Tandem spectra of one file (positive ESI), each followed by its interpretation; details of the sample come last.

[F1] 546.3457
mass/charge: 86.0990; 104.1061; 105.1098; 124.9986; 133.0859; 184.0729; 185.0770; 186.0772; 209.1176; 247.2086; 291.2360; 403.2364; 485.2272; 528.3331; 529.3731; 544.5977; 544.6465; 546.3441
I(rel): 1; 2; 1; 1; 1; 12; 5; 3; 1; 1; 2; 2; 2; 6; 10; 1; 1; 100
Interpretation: Best ion formula, uncertain: C28H51NO7P+. The selected precursor is its M+2 isotope peak. RT = 1.4 min

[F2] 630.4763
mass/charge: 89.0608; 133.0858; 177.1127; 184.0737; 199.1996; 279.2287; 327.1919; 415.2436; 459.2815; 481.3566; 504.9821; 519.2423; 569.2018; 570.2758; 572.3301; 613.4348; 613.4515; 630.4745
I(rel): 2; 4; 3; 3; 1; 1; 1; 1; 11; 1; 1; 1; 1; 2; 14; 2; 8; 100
assignment: -; C6H13O3+; C8H17O4+; C9H12O4+•; -; -; -; -; C20H43O11+ loss of C11H25N; -; -; -; -; -; -; -; C31H65O11+ loss of NH3; precursor
Interpretation: Ion C31H68NO11+, likely [M+NH4]+ of C31H64O11; structure open. Class: Organooxygen compounds. Estimated probability 0.72. RT = 1.4 min.
Candidates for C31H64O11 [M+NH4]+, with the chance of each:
- CCCCCCCCCCCOCCOCCOCCOCCOCCOCCOCCOCCOCCOCCO (48%)
- CCCCCC(CCCCC)OCCOCCOCCOCCOCCOCCOCCOCCOCCOCCO (3%)
- not listed (49%)

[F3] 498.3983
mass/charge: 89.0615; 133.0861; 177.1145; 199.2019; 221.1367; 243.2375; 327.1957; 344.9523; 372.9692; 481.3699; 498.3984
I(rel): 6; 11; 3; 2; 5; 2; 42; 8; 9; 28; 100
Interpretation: Ion formula C25H56NO8+; adduct and structure open. A better scan would help confirm this. RT = 1.4 min

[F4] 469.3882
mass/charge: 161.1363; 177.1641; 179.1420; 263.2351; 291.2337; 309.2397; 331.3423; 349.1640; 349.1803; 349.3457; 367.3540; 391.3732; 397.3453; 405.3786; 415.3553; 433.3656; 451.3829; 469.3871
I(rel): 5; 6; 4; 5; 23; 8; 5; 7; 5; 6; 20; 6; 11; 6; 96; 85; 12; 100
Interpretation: Candidate ion formulas, none certain: C28H53O5+ (score 0.70, explains 41%). The first would be C28H52O5 as [M+H]+. Under C28H53O5+: main product ions: 433.3656 C28H49O3+, 415.3553 C28H47O2+, 397.3453 C28H45O+, 349.3457 C24H45O+, 177.1641 C13H21+. RT = 1.6 min

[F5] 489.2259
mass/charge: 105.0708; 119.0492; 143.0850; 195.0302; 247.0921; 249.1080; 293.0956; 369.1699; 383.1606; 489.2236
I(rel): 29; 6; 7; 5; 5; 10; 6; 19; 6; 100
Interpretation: Fragments with one fitting formula: 143.0850 C11H11+, 105.0708 C8H9+. RT = 1.6 min

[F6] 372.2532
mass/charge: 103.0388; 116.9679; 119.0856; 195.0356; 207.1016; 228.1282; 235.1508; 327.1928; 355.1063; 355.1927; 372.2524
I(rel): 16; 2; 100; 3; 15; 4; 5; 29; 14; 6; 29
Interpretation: Fragments with one fitting formula: 119.0856 C9H11+, 103.0388 C4H7O3+. RT = 1.6 min

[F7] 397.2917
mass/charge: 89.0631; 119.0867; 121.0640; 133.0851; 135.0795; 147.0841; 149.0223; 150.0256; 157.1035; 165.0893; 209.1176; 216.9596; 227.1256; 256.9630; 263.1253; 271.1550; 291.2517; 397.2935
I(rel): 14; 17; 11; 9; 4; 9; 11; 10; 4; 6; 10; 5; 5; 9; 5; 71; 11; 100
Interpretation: Candidate ion formulas, none certain: C23H41O5+ (score 0.10, explains 39%). RT = 1.7 min

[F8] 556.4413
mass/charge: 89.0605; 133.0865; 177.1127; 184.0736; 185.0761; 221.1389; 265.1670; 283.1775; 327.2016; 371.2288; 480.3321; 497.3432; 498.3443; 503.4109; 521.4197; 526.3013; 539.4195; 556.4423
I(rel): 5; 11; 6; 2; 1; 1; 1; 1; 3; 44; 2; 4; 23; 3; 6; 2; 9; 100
assignment: C4H9O2+; C6H13O3+; C8H17O4+; -; -; -; -; -; C14H31O8+; C16H35O9+ loss of C12H27N; -; -; -; -; -; -; -; precursor
Interpretation: [M+NH4]+ of C28H58O9; a weak lead is Octaethylene glycol monododecyl ether, CCCCCCCCCCCCOCCOCCOCCOCCOCCOCCOCCOCCO or something close to it. Class: Organooxygen compounds. Estimated probability 0.60. RT = 1.7 min.
Candidates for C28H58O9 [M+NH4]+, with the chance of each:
- Octaethylene glycol monododecyl ether, CCCCCCCCCCCCOCCOCCOCCOCCOCCOCCOCCOCCO (60%)
- CCCCCCCCCCC(C)OCCOCCOCCOCCOCCOCCOCCOCCO (in silico) (3%)
- not listed (37%)

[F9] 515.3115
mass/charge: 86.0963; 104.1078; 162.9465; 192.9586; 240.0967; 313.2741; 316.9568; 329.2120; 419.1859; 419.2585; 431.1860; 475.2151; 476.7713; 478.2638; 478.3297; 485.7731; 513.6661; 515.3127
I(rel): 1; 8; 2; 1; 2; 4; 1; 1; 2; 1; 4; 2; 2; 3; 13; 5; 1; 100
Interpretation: Fragments with one fitting formula: 104.1078 C5H14NO+, 86.0963 C5H12N+. Often a marker: 104.1078 (choline); isomers are possible. RT = 1.7 min

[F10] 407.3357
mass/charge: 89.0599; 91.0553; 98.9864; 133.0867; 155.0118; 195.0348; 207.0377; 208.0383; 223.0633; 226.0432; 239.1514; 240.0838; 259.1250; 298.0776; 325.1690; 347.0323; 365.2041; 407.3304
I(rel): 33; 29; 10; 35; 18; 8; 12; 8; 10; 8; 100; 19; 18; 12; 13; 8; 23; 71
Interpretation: Fragments with one fitting formula: 133.0867 C6H13O3+, 89.0599 C4H9O2+. Often a marker: 133.0867 (polyethylene glycol unit), 89.0599 (polyethylene glycol unit); isomers are possible. RT = 1.8 min

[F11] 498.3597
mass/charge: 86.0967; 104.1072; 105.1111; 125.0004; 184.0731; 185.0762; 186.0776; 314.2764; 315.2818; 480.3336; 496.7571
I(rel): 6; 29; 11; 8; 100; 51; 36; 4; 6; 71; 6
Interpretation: Fragments with one fitting formula: 104.1072 C5H14NO+, 86.0967 C5H12N+. Often a marker: 104.1072 (choline); isomers are possible. RT = 1.8 min

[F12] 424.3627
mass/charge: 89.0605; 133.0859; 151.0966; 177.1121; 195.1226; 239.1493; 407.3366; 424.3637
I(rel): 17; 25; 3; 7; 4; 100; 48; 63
assignment: -; -; -; -; -; C10H23O6+ loss of C12H27N; C22H47O6+ loss of NH3; precursor
Interpretation: [M+NH4]+ of C22H46O6; probably Laureth-5, CCCCCCCCCCCCOCCOCCOCCOCCOCCO or a near isomer. Class: Organooxygen compounds. Estimated probability 0.78. RT = 1.8 min.
Candidates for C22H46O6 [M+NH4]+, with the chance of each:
- Laureth-5, CCCCCCCCCCCCOCCOCCOCCOCCOCCO (78%)
- CCCCCCCCCCC(C)OCCOCCOCCOCCOCCO (4%)
- not listed (18%)

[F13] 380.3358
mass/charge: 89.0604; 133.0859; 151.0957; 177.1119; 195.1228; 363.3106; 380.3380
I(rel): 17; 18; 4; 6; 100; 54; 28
assignment: -; -; C6H15O4+; -; C8H19O5+ loss of C12H27N; C20H43O5+ loss of NH3; precursor
Interpretation: [M+NH4]+ of C20H42O5; probably 3,6,9,12-Tetraoxatetracosan-1-ol, CCCCCCCCCCCCOCCOCCOCCOCCO or a near isomer. Class: Organooxygen compounds. Estimated probability 0.79. RT = 1.9 min.
Candidates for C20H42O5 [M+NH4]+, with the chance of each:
- 3,6,9,12-Tetraoxatetracosan-1-ol, CCCCCCCCCCCCOCCOCCOCCOCCO (79%)
- 2-[2-[2-[2-(3-methylundecoxy)ethoxy]ethoxy]ethoxy]ethanol, CCCCCCCCC(C)CCOCCOCCOCCOCCO (4%)
- not listed (17%)

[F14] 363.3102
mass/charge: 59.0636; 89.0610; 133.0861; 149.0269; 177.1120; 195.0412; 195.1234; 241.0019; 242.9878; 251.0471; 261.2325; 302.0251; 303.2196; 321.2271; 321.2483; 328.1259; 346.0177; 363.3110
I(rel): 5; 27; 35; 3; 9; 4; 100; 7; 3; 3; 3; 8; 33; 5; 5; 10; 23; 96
assignment: -; -; -; -; -; -; C8H19O5+ loss of C12H24; -; -; -; -; -; -; -; -; -; -; precursor
Interpretation: [M+H]+ of C20H42O5; a weak lead is 3,6,9,12-Tetraoxatetracosan-1-ol, CCCCCCCCCCCCOCCOCCOCCOCCO or something close to it. A better scan would help confirm this. Estimated probability 0.56. RT = 1.9 min.
Candidates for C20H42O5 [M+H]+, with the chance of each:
- 3,6,9,12-Tetraoxatetracosan-1-ol, CCCCCCCCCCCCOCCOCCOCCOCCO (38%)
- 2-[2-[2-[2-(2-methylundecoxy)ethoxy]ethoxy]ethoxy]ethanol, CCCCCCCCCC(C)COCCOCCOCCOCCO (4%)
- 2-[2-[2-[2-(3-methylundecoxy)ethoxy]ethoxy]ethoxy]ethanol, CCCCCCCCC(C)CCOCCOCCOCCOCCO (4%)
- 2-[2-[2-(2-dodecan-2-yloxyethoxy)ethoxy]ethoxy]ethanol, CCCCCCCCCCC(C)OCCOCCOCCOCCO (3%)
- 2-[2-[2-[2-(3-ethyldecoxy)ethoxy]ethoxy]ethoxy]ethanol, CCCCCCCC(CC)CCOCCOCCOCCOCCO (3%)
- not listed (48%)

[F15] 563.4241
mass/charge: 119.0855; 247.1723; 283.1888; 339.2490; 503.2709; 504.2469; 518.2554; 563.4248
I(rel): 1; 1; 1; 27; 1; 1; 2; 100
assignment: C9H11+; -; -; C18H36NaO4+; -; -; -; precursor
Interpretation: Best ion formula, uncertain: C32H60NaO6+. Another ion of the same compound would help confirm this. Estimated probability 0.62. RT = 1.9 min

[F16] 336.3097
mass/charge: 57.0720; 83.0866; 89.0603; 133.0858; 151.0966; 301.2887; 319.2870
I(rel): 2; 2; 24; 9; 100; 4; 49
assignment: -; -; -; -; C6H15O4+ loss of C12H27N; -; -
Interpretation: [M+NH4]+ of C18H38O4; probably Triethylene Glycol Monododecyl Ether, CCCCCCCCCCCCOCCOCCOCCO or a near isomer. Class: Organooxygen compounds. Estimated probability 0.80. RT = 1.9 min.
Candidates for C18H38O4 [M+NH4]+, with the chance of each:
- Triethylene Glycol Monododecyl Ether, CCCCCCCCCCCCOCCOCCOCCO (80%)
- 2-[2-[2-(10-methylundecoxy)ethoxy]ethoxy]ethanol, CC(C)CCCCCCCCCOCCOCCOCCO (3%)
- not listed (17%)

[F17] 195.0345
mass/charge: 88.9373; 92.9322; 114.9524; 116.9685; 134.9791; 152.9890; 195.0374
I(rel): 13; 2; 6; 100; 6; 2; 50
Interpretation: Likely inorganic or metal-containing ion. Estimated probability 0.80. RT = 2.0 min

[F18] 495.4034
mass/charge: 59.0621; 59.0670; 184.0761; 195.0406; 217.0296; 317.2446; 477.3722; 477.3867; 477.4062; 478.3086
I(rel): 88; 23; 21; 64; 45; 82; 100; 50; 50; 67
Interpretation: Best ion formula, uncertain: C30H55O5+. A better scan would help confirm this. RT = 2.0 min

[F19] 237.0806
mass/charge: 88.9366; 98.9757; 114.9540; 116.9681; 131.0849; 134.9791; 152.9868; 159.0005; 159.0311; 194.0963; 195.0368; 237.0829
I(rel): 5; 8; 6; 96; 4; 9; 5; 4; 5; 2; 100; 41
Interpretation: Likely calcium adduct ion: CaC8H21O3S+. Estimated probability 0.93. RT = 2.1 min

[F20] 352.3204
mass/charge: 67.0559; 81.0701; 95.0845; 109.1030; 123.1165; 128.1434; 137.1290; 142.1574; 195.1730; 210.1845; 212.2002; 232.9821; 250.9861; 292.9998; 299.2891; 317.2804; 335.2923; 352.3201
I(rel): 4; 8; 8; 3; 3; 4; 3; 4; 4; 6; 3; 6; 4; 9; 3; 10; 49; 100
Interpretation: Best ion formula, uncertain: C22H42NO2+. A better scan would help confirm this. RT = 2.1 min

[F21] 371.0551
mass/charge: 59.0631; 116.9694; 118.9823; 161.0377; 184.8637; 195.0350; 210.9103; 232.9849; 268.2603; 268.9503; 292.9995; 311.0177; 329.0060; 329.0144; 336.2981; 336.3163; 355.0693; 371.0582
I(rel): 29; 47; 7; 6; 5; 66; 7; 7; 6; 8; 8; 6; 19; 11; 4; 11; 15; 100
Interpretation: Likely metal adduct ion. A better scan would help confirm this. Estimated probability 0.62. RT = 2.1 min

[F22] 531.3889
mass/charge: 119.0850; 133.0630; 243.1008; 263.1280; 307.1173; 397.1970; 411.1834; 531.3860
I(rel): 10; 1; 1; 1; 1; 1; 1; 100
assignment: C9H11+; -; -; -; -; -; -; precursor
Interpretation: Ion C27H56NaO8+, likely [M+Na]+ of C27H56O8; structure open. Another ion of the same compound would help confirm this. Estimated probability 0.74. RT = 2.1 min

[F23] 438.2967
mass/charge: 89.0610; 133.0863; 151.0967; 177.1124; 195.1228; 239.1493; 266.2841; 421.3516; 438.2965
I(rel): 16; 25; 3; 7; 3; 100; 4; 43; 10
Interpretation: Best ion formula, uncertain: C21H45NO6P+. RT = 2.2 min

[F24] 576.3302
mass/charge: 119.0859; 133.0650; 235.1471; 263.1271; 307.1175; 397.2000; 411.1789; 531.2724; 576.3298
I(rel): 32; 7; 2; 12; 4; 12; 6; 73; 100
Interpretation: Precursor loses C2H7N to 531.2724. Fragments with one fitting formula: 119.0859 C9H11+. Candidate ion formulas, none certain: C35H46NO6+ (score 0.26, explains 97%); C28H51NO9P+ (score 0.13, explains 97%). RT = 2.2 min

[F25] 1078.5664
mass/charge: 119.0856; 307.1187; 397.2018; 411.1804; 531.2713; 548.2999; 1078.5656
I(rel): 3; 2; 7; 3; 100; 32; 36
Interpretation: Best ion formula, uncertain: C66H80NO12+. Another ion of the same compound would help confirm this. Some main peaks are unassigned, so the spectrum may be mixed. RT = 2.3 min

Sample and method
Organism or sample type: Homo sapiens
Method: positive mode QTOF
Clinical group: healthy control
Material: fasted plasma
Study: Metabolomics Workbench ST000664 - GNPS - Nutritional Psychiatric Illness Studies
